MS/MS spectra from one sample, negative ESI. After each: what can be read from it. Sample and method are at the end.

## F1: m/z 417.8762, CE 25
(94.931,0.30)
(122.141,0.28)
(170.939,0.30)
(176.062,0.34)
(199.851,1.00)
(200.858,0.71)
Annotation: Likely inorganic or metal-containing ion. Confidence 0.65. It comes off at 1.6 min.

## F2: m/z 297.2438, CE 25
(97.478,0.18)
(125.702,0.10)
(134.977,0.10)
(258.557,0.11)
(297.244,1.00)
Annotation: The ion is C18H33O3-. A better scan would help confirm this. It comes off at 1.5 min.

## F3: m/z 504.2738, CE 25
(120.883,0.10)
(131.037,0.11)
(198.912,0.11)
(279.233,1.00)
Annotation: Ion formula probably C24H43NO8P-. This ion alone may not settle the call. Confidence 0.61. It comes off at 1.6 min.
Peaks:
- 279.233 C18H31O2-
- 131.037 C8H5NO-•

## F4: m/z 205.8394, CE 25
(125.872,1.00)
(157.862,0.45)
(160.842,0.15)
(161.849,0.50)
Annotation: Likely inorganic or metal-containing ion. Confidence 0.80. It comes off at 1.6 min.

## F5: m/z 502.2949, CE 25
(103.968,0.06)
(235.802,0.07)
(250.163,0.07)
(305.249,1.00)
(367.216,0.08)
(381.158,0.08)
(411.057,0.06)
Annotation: Tentatively the lipid LPE 20:3 (C25H46NO7P, [M-H]-). A better scan would help confirm this. Confidence 0.70. It comes off at 1.6 min.
Peaks:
- 305.249 C20H33O2-

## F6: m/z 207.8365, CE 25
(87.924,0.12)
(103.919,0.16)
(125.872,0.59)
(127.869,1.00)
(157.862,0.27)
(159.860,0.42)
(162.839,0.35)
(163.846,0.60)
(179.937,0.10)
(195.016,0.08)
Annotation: Likely inorganic or metal-containing ion. Confidence 0.80. It comes off at 1.6 min.

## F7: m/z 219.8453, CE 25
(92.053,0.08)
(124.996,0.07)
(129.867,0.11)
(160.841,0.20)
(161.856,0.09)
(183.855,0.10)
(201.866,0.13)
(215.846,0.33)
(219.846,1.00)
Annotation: Likely inorganic or metal-containing ion. Confidence 0.80. The spectrum may be mixed. It comes off at 1.6 min.

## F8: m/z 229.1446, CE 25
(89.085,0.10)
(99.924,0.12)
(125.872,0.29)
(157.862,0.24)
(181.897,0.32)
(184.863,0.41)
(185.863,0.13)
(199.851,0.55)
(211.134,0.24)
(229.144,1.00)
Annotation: Ion formula probably C12H21O4-. A better scan would help confirm this. Much of the strong signal is not assigned to this ion. The spectrum may be mixed. It comes off at 1.6 min.

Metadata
MS platform: Thermo Q Exactive Orbitrap
Method: negative ion mode
Run type: pooled QC
Sample metadata: material: Renal cancer cells (RCC4); sample source: Renal cancer cells (RCC4) Factor Value[Ion; chromatography: Reversed phase; ACQUITY UPLC CSH C18 (150 x 2.1mm,1.7um)
Dataset: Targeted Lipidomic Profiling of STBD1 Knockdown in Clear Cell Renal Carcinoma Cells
